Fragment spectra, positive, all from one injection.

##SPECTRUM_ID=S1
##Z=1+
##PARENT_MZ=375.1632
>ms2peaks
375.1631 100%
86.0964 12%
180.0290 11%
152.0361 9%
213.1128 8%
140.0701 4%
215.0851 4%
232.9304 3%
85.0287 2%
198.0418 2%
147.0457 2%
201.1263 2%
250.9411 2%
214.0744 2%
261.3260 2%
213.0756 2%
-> Fragments with one fitting formula: 86.0964 C5H12N+, 85.0287 C4H5O2+. Possible markers: 86.0964 (leucine or isoleucine immonium). Elutes at 1.4 min.

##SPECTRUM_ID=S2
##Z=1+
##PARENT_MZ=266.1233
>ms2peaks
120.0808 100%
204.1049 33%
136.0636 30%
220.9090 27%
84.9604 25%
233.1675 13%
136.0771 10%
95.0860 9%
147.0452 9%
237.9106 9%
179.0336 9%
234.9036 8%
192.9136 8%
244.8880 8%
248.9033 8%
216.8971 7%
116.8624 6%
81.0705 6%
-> Fragments with one fitting formula: 95.0860 C7H11+, 81.0705 C6H9+. Elutes at 1.4 min.

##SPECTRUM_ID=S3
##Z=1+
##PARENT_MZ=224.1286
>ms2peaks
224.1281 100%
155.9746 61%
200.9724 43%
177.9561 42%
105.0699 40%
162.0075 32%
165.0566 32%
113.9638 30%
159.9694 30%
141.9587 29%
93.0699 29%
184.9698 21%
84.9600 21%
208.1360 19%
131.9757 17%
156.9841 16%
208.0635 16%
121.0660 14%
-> Ion formula probably C12H18NO3+. This spectrum alone may not be enough to confirm it. Some main peaks are unassigned, so the spectrum may be mixed. Elutes at 1.4 min.

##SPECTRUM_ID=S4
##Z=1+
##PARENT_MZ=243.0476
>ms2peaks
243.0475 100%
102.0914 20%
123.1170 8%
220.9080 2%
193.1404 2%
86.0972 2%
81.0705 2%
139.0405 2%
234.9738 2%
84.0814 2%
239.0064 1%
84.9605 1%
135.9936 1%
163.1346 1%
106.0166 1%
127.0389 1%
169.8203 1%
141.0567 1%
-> Fragments with one fitting formula: 127.0389 C6H7O3+. Elutes at 1.5 min.

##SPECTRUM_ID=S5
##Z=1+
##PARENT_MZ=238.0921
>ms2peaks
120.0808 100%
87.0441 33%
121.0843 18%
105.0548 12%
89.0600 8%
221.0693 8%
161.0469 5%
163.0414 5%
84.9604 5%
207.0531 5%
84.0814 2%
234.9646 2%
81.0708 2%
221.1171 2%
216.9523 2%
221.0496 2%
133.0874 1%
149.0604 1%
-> Ion formula probably C8H16NO7+. Elutes at 1.5 min.

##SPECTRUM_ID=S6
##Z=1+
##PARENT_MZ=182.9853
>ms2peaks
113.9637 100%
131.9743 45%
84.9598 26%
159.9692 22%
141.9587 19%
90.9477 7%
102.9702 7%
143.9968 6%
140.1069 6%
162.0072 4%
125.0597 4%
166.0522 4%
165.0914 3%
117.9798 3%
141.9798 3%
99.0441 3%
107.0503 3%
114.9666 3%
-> Reads as inorganic or metal-containing ion. Elutes at 1.5 min.

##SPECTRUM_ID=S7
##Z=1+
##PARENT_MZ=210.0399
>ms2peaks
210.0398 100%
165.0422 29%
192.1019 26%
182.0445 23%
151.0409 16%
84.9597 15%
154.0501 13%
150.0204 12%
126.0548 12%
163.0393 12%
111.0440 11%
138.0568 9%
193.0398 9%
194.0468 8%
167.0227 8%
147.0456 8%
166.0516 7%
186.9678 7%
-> Ion formula C9H8NO5+; adduct and structure open. A better scan would help confirm this. Elutes at 1.5 min.

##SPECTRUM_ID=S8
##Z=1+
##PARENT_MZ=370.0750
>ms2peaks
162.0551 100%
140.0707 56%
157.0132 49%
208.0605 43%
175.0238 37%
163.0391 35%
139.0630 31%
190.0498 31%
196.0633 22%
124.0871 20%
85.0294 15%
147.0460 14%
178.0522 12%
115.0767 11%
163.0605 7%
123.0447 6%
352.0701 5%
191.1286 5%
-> C15H16NO10+; most likely C15H15NO10 as [M+H]+. No structure assigned. A better scan would help confirm this. Elutes at 1.5 min.
Peak formulas, by exact mass: 208.0605 C10H10NO4+ | 190.0498 C10H8NO3+ | 175.0238 C6H7O6+ | 163.0391 C9H7O3+ | 162.0551 C9H8NO2+ | 157.0132 C6H5O5+ | 140.0707 C7H10NO2+ | 139.0630 C7H9NO2+• | 123.0447 C7H7O2+ | 85.0294 C4H5O2+

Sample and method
Species: Zea mays with Bacillus subtilis
Acquired on: Q-Exactive
Study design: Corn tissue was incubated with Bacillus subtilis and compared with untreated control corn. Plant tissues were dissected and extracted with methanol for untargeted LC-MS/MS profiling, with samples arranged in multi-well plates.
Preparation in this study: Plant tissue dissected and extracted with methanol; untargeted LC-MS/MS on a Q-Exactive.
Extract: methanol
Material: corn plant tissue
Treatment: Bacillus subtilis inoculation
Dataset: Corn-Bacillus Interaction V
Repository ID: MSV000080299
